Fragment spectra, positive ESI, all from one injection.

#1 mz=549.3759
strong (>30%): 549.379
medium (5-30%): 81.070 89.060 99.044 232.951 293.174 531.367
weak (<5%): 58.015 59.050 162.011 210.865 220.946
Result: Ion formula probably C30H54NaO7+. (p = 0.74). RT = 9.0 min.
Assigned peaks: m/z 549.379 C30H54NaO7+ precursor; m/z 531.367 C30H52NaO6+ (loss of H2O); m/z 293.174 C15H26NaO4+; m/z 99.044 C5H7O2+; m/z 81.070 C6H9+; m/z 59.050 C3H7O+

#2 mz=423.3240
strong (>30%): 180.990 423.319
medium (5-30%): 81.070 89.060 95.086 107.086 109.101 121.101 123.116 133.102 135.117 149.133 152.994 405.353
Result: Low-mass fragments fit 149.133 C11H17+, 135.117 C10H15+, 109.101 C8H13+, 107.086 C8H11+, 95.086 C7H11+, 89.060 C4H9O2+, 81.070 C6H9+. RT = 9.2 min

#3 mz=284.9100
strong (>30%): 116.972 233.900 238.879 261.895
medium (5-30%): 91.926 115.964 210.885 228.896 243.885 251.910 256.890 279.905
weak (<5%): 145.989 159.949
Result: Reads as inorganic or metal-containing ion. (p = 0.80). RT = 9.6 min

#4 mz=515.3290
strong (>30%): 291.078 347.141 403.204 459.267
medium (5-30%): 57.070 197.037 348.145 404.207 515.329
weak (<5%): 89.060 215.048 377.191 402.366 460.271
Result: Ion C31H48O4P+, likely [M+H]+ of C31H47O4P; structure open. (p = 0.81). RT = 8.9 min.
Assigned peaks: m/z 515.329 C31H48O4P+ precursor; m/z 459.267 C27H40O4P+ (loss of C4H8); m/z 403.204 C23H32O4P+; m/z 347.141 C19H24O4P+; m/z 291.078 C15H16O4P+; m/z 197.037 C9H10O3P+; m/z 57.070 C4H9+

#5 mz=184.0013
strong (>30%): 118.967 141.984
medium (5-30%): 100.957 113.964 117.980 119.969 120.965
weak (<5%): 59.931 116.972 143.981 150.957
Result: Reads as inorganic or metal-containing ion. (p = 0.80). RT = 9.9 min

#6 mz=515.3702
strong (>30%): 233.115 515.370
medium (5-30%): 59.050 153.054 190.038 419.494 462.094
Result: Ion formula probably C30H52NaO5+. (p = 0.68). RT = 9.1 min.
Assigned peaks: m/z 515.370 C30H52NaO5+ precursor; m/z 233.115 C12H18NaO3+; m/z 153.054 C8H9O3+; m/z 59.050 C3H7O+

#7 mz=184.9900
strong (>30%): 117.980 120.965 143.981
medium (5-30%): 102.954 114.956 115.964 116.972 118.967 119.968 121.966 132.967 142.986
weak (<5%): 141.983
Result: Reads as inorganic or metal-containing ion. (p = 0.80). RT = 9.9 min

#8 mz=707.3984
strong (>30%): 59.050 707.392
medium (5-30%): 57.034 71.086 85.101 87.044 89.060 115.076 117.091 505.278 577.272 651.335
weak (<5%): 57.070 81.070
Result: Candidate ion formulas, none certain: C31H64O15P+ 0.68; C36H60NaO12+ 0.13. Top candidate: [M+H]+ of C31H63O15P. If C31H64O15P+: fragment formulas: 651.335 C27H56O15P+, 505.278 C21H46O11P+, 117.091 C6H13O2+, 115.076 C6H11O2+, 89.060 C4H9O2+, 87.044 C4H7O2+, 85.101 C6H13+, 81.070 C6H9+, 71.086 C5H11+, 59.050 C3H7O+, 57.070 C4H9+, 57.034 C3H5O+. RT = 9.0 min

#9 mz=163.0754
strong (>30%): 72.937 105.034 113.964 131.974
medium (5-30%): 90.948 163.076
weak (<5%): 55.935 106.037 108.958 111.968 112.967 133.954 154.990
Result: The ion is C10H11O2+. Some main peaks are unassigned, so the spectrum may be mixed. RT = 9.2 min

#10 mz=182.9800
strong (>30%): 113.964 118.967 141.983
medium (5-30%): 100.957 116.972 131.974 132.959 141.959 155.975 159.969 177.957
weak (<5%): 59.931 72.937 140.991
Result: Reads as inorganic or metal-containing ion. (p = 0.80). RT = 9.4 min

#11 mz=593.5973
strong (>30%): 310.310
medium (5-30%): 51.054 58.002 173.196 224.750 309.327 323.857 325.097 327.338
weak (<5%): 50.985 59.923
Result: Likely CCCCCCCCCCCCCCCCCC(=O)NCCNC(=O)CCCCCCCCCCCCCCCCC or a close isomer (C38H76N2O2, [M+H]+). (p = 0.73). RT = 9.5 min.
Possible structures for C38H76N2O2 [M+H]+ (probability): CCCCCCCCCCCCCCCCCC(=O)NCCNC(=O)CCCCCCCCCCCCCCCCC 0.73; something else 0.27
Assigned peaks: m/z 327.338 C20H43N2O+; m/z 310.310 C20H40NO+; m/z 309.327 C20H41N2+

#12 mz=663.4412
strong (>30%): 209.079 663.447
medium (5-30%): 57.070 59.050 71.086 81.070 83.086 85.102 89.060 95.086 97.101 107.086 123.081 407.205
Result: Low-mass fragments fit 123.081 C8H11O+, 107.086 C8H11+, 97.101 C7H13+, 95.086 C7H11+, 89.060 C4H9O2+, 85.102 C6H13+, 83.086 C6H11+, 81.070 C6H9+, 71.086 C5H11+, 59.050 C3H7O+, 57.070 C4H9+. Candidate ion formulas, none certain: C36H64NaO9+ 0.28. RT = 8.9 min

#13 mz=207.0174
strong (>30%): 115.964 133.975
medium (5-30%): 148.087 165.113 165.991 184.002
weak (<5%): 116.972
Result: Unassigned. RT = 11.7 min

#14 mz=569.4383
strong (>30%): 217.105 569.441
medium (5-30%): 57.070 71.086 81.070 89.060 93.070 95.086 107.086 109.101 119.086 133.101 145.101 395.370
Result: Low-mass fragments fit 145.101 C11H13+, 119.086 C9H11+, 109.101 C8H13+, 107.086 C8H11+, 95.086 C7H11+, 93.070 C7H9+, 89.060 C4H9O2+, 81.070 C6H9+, 71.086 C5H11+, 57.070 C4H9+. Candidate ion formulas, none certain: C31H62NaO7+ 0.17. RT = 9.0 min

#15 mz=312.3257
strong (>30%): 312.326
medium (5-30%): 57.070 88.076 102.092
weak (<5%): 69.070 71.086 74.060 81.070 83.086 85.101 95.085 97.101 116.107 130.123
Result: [M+H]+ of C20H41NO; a weak lead is Icosanamide, CCCCCCCCCCCCCCCCCCCC(N)=O or something close to it. (p = 0.53). RT = 9.0 min.
Possible structures for C20H41NO [M+H]+ (probability): Icosanamide, CCCCCCCCCCCCCCCCCCCC(N)=O 0.35; something else 0.65
Assigned peaks: m/z 312.326 C20H42NO+ precursor; m/z 130.123 C7H16NO+; m/z 116.107 C6H14NO+; m/z 102.092 C5H12NO+; m/z 97.101 C7H13+; m/z 95.085 C7H11+; m/z 88.076 C4H10NO+; m/z 85.101 C6H13+; m/z 83.086 C6H11+; m/z 81.070 C6H9+; m/z 74.060 C3H8NO+; m/z 71.086 C5H11+; m/z 69.070 C5H9+; m/z 57.070 C4H9+

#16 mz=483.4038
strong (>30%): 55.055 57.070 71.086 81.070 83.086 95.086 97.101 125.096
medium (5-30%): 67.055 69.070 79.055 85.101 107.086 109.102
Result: [M+H-H2O]+ of C29H56O6; a weak lead is CCCCCCCCCCCCCCCCC(=O)OCC(CO)OC(=O)CCCCCCCOC or something close to it. (p = 0.50). RT = 9.0 min.
Assigned peaks: m/z 109.102 C8H13+; m/z 107.086 C8H11+; m/z 97.101 C7H13+; m/z 95.086 C7H11+; m/z 85.101 C6H13+; m/z 83.086 C6H11+; m/z 81.070 C6H9+; m/z 79.055 C6H7+; m/z 71.086 C5H11+; m/z 69.070 C5H9+; m/z 67.055 C5H7+; m/z 57.070 C4H9+; m/z 55.055 C4H7+

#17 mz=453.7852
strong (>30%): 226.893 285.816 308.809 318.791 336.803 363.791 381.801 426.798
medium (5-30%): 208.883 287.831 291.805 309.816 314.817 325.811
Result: Reads as inorganic or metal-containing ion. (p = 0.80). RT = 11.7 min

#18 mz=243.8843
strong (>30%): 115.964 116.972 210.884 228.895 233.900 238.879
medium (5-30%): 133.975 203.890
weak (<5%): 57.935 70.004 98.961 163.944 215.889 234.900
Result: Reads as inorganic or metal-containing ion. (p = 0.80). RT = 9.7 min

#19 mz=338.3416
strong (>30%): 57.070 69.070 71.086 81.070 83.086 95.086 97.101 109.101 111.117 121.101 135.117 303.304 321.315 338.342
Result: Ion C22H44NO+, likely [M+H]+ of C22H43NO; structure open. (p = 0.95). RT = 9.0 min.
Assigned peaks: m/z 338.342 C22H44NO+ precursor; m/z 321.315 C22H41O+ (loss of NH3); m/z 303.304 C22H39+ (loss of H2O + NH3); m/z 135.117 C10H15+; m/z 111.117 C8H15+; m/z 109.101 C8H13+; m/z 97.101 C7H13+; m/z 95.086 C7H11+; m/z 83.086 C6H11+; m/z 81.070 C6H9+; m/z 71.086 C5H11+; m/z 69.070 C5H9+; m/z 57.070 C4H9+

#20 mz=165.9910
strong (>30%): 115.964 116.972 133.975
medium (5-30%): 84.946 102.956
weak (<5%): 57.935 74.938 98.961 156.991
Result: Reads as inorganic or metal-containing ion. (p = 0.80). RT = 9.7 min

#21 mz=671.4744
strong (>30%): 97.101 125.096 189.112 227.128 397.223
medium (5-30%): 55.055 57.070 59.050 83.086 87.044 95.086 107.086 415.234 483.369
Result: Ion formula probably C37H67O10+. RT = 8.9 min.
Assigned peaks: m/z 483.369 C28H51O6+; m/z 415.234 C21H35O8+; m/z 397.223 C21H33O7+; m/z 227.128 C12H19O4+; m/z 189.112 C9H17O4+; m/z 107.086 C8H11+; m/z 97.101 C7H13+; m/z 95.086 C7H11+; m/z 87.044 C4H7O2+; m/z 83.086 C6H11+; m/z 59.050 C3H7O+; m/z 57.070 C4H9+; m/z 55.055 C4H7+

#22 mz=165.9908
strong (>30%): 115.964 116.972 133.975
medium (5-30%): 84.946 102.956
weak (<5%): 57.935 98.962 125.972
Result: Reads as inorganic or metal-containing ion. (p = 0.80). RT = 10.2 min

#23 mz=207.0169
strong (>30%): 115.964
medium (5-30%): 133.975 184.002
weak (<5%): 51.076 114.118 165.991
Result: Reads as inorganic or metal-containing ion. (p = 0.80). RT = 11.2 min

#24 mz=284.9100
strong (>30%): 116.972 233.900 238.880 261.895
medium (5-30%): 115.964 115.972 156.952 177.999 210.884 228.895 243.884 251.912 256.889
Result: Reads as inorganic or metal-containing ion. (p = 0.80). RT = 10.6 min

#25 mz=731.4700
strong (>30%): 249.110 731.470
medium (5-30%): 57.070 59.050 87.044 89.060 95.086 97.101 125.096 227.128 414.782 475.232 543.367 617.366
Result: Candidate ion formulas, none certain: C40H68NaO10+ 0.51. Top candidate: [M+Na]+ of C40H68O10. If C40H68NaO10+: peaks explained: 617.366 C33H54NaO9+, 475.232 C24H36NaO8+, 249.110 C12H18NaO4+, 227.128 C12H19O4+, 97.101 C7H13+, 95.086 C7H11+, 87.044 C4H7O2+, 59.050 C3H7O+, 57.070 C4H9+. RT = 9.1 min

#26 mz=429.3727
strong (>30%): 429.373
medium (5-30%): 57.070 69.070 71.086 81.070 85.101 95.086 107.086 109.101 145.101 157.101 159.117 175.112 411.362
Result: [M+H]+ of C29H48O2; a weak lead is CCC(CCC(C)C1CCC2C3C(=O)C=C4CC(O)CCC4(C)C3CCC12C)C(C)C or something close to it. (p = 0.51). RT = 9.2 min.
Possible structures for C29H48O2 [M+H]+ (probability): CCC(CCC(C)C1CCC2C3C(=O)C=C4CC(O)CCC4(C)C3CCC12C)C(C)C 0.28; Stigmastane-3,6-dione, CCC(CCC(C)C1CCC2C3CC(=O)C4CC(=O)CCC4(C)C3CCC12C)C(C)C 0.08; CCC(CCC(C)C1CCC2C3C(C=O)=C4CC(O)CCC4(C)C3CCC12C)C(C)C 0.04; CCC(CCC(C)C1CCC2C3C(=O)C(=O)C4CCCCC4(C)C3CCC12C)C(C)C 0.03; something else 0.57
Assigned peaks: m/z 429.373 C29H49O2+ precursor; m/z 411.362 C29H47O+ (loss of H2O); m/z 175.112 C12H15O+; m/z 159.117 C12H15+; m/z 157.101 C12H13+; m/z 145.101 C11H13+; m/z 109.101 C8H13+; m/z 107.086 C8H11+; m/z 95.086 C7H11+; m/z 85.101 C6H13+; m/z 81.070 C6H9+; m/z 71.086 C5H11+; m/z 69.070 C5H9+; m/z 57.070 C4H9+

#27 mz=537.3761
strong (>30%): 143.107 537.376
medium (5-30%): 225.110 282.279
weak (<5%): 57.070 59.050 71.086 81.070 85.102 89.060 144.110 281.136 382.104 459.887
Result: Low-mass fragments fit 143.107 C8H15O2+, 85.102 C6H13+, 81.070 C6H9+, 71.086 C5H11+, 57.070 C4H9+. RT = 9.1 min

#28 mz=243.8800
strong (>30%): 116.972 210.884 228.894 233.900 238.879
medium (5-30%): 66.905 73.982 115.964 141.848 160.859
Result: Reads as inorganic or metal-containing ion. (p = 0.80). RT = 10.2 min

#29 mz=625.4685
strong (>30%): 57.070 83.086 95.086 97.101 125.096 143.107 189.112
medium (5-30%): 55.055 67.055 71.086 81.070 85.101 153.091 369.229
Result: Candidate ion formulas, none certain: C36H65O8+ 0.52. Top candidate: [M+H]+ of C36H64O8. If C36H65O8+: main product ions: 369.229 C20H33O6+, 189.112 C9H17O4+, 153.091 C9H13O2+, 143.107 C8H15O2+, 97.101 C7H13+, 95.086 C7H11+, 85.101 C6H13+, 83.086 C6H11+, 81.070 C6H9+, 71.086 C5H11+, 67.055 C5H7+, 57.070 C4H9+, 55.055 C4H7+. RT = 9.0 min

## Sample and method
Organism or sample type: Homo sapiens
MS platform: Q Exactive
Preparation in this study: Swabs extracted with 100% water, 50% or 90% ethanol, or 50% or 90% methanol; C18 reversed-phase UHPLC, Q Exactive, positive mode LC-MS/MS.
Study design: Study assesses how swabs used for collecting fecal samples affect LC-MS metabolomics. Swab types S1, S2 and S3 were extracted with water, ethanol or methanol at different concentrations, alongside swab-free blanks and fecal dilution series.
Run details: material: feces; swab type: S3; method: C18 RP-UHPLC Q Exactive positive; extract: 90% methanol
Study: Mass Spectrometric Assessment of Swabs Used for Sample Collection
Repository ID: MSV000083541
